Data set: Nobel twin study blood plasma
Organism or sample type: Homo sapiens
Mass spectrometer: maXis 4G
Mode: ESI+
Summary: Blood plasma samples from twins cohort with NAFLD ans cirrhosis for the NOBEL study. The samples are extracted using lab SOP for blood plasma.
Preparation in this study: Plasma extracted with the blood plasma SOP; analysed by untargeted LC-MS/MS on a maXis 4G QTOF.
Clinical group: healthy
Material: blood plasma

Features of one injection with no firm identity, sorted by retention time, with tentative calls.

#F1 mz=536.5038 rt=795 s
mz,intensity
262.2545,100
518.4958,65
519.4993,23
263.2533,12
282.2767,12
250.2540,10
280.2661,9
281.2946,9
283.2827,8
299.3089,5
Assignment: Composition C34H66NO3+; not identified further. A better scan would help confirm this.

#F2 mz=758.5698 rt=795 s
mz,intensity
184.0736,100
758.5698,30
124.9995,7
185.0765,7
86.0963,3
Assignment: A weak lead: PC 34:2, C42H80NO8P, [M+H]+. Estimated probability 0.54.
Annotated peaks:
124.9995 C2H6O4P+
184.0736 C5H15NO4P+
758.5698 C42H81NO8P+ (precursor)

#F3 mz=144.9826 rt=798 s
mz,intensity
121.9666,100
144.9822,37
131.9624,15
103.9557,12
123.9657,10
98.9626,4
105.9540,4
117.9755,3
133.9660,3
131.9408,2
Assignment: Likely inorganic or metal-containing ion. Estimated probability 0.80.

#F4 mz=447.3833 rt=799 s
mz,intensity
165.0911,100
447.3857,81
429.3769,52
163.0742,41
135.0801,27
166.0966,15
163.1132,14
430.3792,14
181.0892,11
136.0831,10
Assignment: Composition C29H51O3+; not identified further. A better scan would help confirm this.

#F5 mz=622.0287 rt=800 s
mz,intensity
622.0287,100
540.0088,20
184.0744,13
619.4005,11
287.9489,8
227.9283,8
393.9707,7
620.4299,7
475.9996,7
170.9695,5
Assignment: Unknown.

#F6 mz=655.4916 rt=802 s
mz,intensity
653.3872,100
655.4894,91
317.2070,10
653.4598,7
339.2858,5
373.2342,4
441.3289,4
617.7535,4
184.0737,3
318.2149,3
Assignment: Best ion formula, uncertain: C39H68NaO6+. This spectrum alone may not be enough to confirm it.

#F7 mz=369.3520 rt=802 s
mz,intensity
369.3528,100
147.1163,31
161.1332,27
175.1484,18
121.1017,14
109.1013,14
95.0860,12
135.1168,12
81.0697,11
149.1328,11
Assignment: [M+H-2H2O]+ of C27H48O2; a weak lead is 5-beta-cholestan-3-beta,6-beta-diol, CC(C)CCCC(C)C1CCC2C3CC(O)C4CC(O)CCC4(C)C3CCC12C or something close to it. Likely class: Steroids and steroid derivatives. Estimated probability 0.68.
Ranked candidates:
Cholesterol, CC(C)CCCC(C)C1CCC2C3CC=C4CC(O)CCC4(C)C3CCC12C as [M+H-H2O]+ (0.30)
5-beta-cholestan-3-beta,6-beta-diol, CC(C)CCCC(C)C1CCC2C3CC(O)C4CC(O)CCC4(C)C3CCC12C as [M+H-2H2O]+ (0.05)
not listed (0.65)
Annotated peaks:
81.0697 C6H9+
95.0860 C7H11+
109.1013 C8H13+
121.1017 C9H13+
135.1168 C10H15+
147.1163 C11H15+
149.1328 C11H17+
161.1332 C12H17+
175.1484 C13H19+ (loss of C14H26)
369.3528 C27H45+ (precursor)

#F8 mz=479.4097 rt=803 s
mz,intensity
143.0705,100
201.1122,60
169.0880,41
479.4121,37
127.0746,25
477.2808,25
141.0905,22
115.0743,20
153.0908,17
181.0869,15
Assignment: Low-mass fragments fit 143.0705 C7H11O3+.

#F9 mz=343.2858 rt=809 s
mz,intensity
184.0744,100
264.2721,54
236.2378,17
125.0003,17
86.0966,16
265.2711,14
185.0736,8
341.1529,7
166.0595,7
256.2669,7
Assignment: Low-mass fragments fit 86.0966 C5H12N+.

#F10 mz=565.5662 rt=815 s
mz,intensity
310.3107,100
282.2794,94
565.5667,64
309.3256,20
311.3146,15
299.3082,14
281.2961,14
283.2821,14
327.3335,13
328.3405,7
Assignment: Best ion formula, uncertain: C36H73N2O2+. This spectrum alone may not be enough to confirm it. Estimated probability 0.83.
Ranked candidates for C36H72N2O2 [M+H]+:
N-[2-(hexadecanoylamino)ethyl]octadecanamide, CCCCCCCCCCCCCCCCCC(=O)NCCNC(=O)CCCCCCCCCCCCCCC (0.11)
CCCCCCCCCCCCCCCC(=O)NCCN(CC)C(=O)CCCCCCCCCCCCCCC (in silico) (0.05)
not listed (0.84)
Annotated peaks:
281.2961 C18H37N2+
282.2794 C18H36NO+
310.3107 C20H40NO+
565.5667 C36H73N2O2+ (precursor)

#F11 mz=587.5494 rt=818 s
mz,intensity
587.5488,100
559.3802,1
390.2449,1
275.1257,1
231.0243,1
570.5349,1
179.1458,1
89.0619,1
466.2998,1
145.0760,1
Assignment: Composition C36H72N2NaO2+; not identified further. Another ion of the same compound would help confirm this.

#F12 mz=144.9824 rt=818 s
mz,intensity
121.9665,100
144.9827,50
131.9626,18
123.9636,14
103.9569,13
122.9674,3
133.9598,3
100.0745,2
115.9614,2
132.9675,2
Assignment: Likely inorganic or metal-containing ion. Estimated probability 0.80.

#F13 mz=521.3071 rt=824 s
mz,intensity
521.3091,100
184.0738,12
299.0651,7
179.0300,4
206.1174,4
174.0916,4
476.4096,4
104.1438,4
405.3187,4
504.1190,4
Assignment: Likely siloxane background ion. A better scan would help confirm this. Estimated probability 0.89.

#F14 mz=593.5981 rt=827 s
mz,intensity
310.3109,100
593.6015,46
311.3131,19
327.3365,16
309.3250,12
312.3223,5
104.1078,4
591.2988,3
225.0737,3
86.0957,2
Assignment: [M+H]+ of C38H76N2O2; a weak lead is CCCCCCCCCCCCCCCCCC(=O)NCCNC(=O)CCCCCCCCCCCCCCCCC or something close to it. A better scan would help confirm this. Estimated probability 0.62.
Ranked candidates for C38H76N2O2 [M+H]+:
CCCCCCCCCCCCCCCCCC(=O)NCCNC(=O)CCCCCCCCCCCCCCCCC (0.62)
not listed (0.38)
Annotated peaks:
104.1078 C5H14NO+
310.3109 C20H40NO+
327.3365 C20H43N2O+
593.6015 C38H77N2O2+ (precursor)

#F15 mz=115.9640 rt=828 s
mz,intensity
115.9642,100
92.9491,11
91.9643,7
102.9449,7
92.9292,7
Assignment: Likely inorganic or metal-containing ion. Estimated probability 0.65.
